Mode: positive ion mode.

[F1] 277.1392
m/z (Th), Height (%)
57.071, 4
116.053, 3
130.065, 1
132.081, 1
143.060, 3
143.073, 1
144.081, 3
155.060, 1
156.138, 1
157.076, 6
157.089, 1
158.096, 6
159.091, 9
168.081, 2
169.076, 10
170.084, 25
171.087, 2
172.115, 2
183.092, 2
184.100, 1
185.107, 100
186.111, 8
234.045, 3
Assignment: The ion is C12H25N2OS2+. This scan alone may not settle the call. Much of the strong signal is not assigned to this ion. RT 25.4 min.

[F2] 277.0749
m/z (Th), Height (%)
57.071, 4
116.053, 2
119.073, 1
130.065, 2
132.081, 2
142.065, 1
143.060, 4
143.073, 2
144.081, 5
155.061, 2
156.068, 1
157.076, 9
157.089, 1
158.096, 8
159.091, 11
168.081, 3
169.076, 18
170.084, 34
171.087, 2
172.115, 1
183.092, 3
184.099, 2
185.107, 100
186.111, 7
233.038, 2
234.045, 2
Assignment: Reads as calcium adduct ion (CaC14H13N4+). RT 25.4 min.

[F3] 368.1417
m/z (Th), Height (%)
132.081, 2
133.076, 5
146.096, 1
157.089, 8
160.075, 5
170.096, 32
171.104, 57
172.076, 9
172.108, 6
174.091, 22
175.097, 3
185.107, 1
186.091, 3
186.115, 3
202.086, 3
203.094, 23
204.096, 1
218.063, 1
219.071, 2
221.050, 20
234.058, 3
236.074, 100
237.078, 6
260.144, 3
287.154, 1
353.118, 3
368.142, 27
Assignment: [M+H]+ of C20H21N3O2S; a weak lead is Cc1ccccc1C=NNS(=O)(=O)c1cccc2c(N(C)C)cccc12 or something close to it. RT 25.4 min.
Annotated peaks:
  368.142 C20H22N3O2S+ precursor
  172.076 C11H10NO+
  160.075 C10H10NO+
  133.076 C8H9N2+

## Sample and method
Source given for the study: environmental samples
Material: fracking fluid
Method: carbonyl derivatization
Dataset: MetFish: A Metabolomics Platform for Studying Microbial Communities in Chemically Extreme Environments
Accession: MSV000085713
